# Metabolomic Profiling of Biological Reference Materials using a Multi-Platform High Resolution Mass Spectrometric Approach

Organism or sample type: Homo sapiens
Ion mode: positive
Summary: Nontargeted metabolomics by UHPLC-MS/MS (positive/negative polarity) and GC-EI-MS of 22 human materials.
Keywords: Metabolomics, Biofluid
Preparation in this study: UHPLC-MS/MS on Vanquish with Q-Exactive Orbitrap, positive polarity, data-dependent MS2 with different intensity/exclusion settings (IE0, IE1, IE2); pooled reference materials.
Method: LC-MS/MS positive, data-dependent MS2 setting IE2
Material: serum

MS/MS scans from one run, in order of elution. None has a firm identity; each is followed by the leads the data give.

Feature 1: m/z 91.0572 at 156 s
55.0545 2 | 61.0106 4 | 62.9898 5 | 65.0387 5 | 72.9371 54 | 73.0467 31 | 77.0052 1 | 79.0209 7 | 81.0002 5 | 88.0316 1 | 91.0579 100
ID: Mass differences fit H2O to 73.0467.

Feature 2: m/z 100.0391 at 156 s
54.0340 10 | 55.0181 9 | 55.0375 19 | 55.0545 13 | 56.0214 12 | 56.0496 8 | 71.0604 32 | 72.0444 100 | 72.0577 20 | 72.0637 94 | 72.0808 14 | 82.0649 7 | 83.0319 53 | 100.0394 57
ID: Likely formula C4H5NO2 ([M+H]+, ion C4H6NO2+).

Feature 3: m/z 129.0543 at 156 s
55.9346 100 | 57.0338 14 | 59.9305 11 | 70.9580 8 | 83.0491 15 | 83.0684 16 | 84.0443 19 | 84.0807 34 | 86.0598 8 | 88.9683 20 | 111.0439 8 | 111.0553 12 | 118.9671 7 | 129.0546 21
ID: Mass differences fit CH2O2 to 83.0491. Low-mass fragments fit 111.0439 C6H7O2+, 84.0443 C4H6NO+, 83.0491 C5H7O+, 57.0338 C3H5O+. Possible markers: 84.0443 (glutamate or glutamine fragment).

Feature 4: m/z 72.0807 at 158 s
53.0389 3 | 55.0545 100 [C4H7+] | 56.0497 5 [C3H6N+] | 57.0575 28 | 72.0807 64 [C4H10N+ precursor]
ID: Ion formula C4H10N+; adduct and structure open. (p = 1.00)

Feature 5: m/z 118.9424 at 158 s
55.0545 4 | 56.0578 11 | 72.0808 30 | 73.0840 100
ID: Reads as inorganic or metal-containing ion. This scan alone may not settle the call. (p = 0.61)

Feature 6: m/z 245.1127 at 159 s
70.0651 100 [C4H8N+] | 125.0343 7 [C5H5N2O2+] | 148.0598 3 | 155.0450 6 [C6H7N2O3+] | 167.0445 2 | 179.0451 4 | 191.0448 9 | 202.1182 8 | 209.0551 11 | 245.1122 46 [C10H17N2O5+ precursor]
ID: [M+H]+ of C10H16N2O5; probably Prolylglutamic acid, O=C(O)CCC(NC(=O)C1CCCN1)C(=O)O or a near isomer. Likely class: Carboxylic acids and derivatives. (p = 0.71).
Ranked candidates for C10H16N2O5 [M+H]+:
- Prolylglutamic acid, O=C(O)CCC(NC(=O)C1CCCN1)C(=O)O (71%)
- something else (29%)

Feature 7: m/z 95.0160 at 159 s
51.9952 3 | 53.0389 1 | 55.0545 3 | 62.9901 29 [CH3OS+] | 63.9979 1 | 67.0543 8 | 79.9925 2 | 93.0698 1 | 95.0160 100 [C2H7O2S+ precursor]
ID: Ion formula C2H7O2S+; adduct and structure open. Likely class: Sulfonyls. This scan alone may not settle the call. (p = 0.96)

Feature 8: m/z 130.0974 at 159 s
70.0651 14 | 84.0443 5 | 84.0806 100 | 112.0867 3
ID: Ion formula C5H12N3O+; adduct and structure open.

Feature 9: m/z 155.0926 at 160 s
56.0497 14 [C3H6N+] | 68.0496 46 [C4H6N+] | 84.0443 100 [C4H6NO+] | 85.0758 26 [C4H9N2+] | 95.0605 10 [C5H7N2+] | 110.0714 27 [C5H8N3+] | 112.0392 92 | 113.0706 8 [C5H9N2O+] | 127.0500 23 | 127.0973 17 [C5H11N4+] | 128.0345 8 | 130.0494 10 | 137.0709 29 | 138.0552 10
ID: Likely formula C6H10N4O ([M+H]+, ion C6H11N4O+). (p = 0.80)

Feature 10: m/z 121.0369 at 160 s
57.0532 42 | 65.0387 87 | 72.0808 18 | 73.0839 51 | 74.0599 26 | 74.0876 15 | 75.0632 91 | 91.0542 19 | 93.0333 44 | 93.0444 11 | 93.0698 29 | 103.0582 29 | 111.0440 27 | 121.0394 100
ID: Not annotated.

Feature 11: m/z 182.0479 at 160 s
56.0497 100 [C3H6N+] | 136.0425 55 [C4H10NO2S+] | 182.0479 35 [C5H12NO4S+ precursor]
ID: [M+H]+ of C5H11NO4S; probably methionine sulfone, CS(=O)(=O)CCC(N)C(=O)O or a near isomer. (p = 0.72).
Ranked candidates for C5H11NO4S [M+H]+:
- methionine sulfone, CS(=O)(=O)CCC(N)C(=O)O (43%)
- something else (57%)

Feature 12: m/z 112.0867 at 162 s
56.0497 12 [C3H6N+] | 69.0082 3 | 70.0651 100 [C4H8N+] | 70.9417 5 | 88.9522 4 | 112.0869 2 [C5H10N3+ precursor]
ID: Likely formula C5H9N3 ([M+H]+, ion C5H10N3+). (p = 0.71).
Ranked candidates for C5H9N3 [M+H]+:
- 2,5-dihydropyrrole-1-carboximidamide, N=C(N)N1CC=CC1 (18%)
- pyrrolidin-2-ylcyanamide, N#CNC1CCCN1 (18%)
- something else (64%)

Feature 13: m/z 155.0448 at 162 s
56.0497 3 [C3H6N+] | 68.0495 15 [C4H6N+] | 69.0336 4 [C4H5O+] | 72.9371 4 | 84.0442 28 [C4H6NO+] | 90.9476 3 | 112.0139 3 | 112.0391 20 [C5H6NO2+] | 113.9634 7 | 127.0499 6 [C5H7N2O2+] | 130.0497 3 | 131.9739 5 | 137.0704 6 | 155.0448 100 [C6H7N2O3+ precursor]
ID: Likely formula C6H6N2O3 ([M+H]+, ion C6H7N2O3+). (p = 0.71).
Ranked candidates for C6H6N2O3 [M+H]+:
- 2-(2,4-dioxo-1H-pyrimidin-5-yl)acetaldehyde, O=CCc1c[nH]c(=O)[nH]c1=O (11%)
- something else (89%)

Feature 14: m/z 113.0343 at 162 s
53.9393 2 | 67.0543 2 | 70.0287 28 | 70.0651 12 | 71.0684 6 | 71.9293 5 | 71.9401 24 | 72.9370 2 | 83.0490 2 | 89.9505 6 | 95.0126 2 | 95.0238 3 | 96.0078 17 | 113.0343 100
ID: Likely formula C4H4N2O2 ([M+H]+, ion C4H5N2O2+).

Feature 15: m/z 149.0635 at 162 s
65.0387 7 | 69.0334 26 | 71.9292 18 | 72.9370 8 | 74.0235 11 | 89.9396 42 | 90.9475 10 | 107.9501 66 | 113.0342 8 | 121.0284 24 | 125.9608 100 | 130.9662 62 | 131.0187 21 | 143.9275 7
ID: Best ion formula, uncertain: C5H10NO4+. The selected precursor is its M+1 isotope peak.
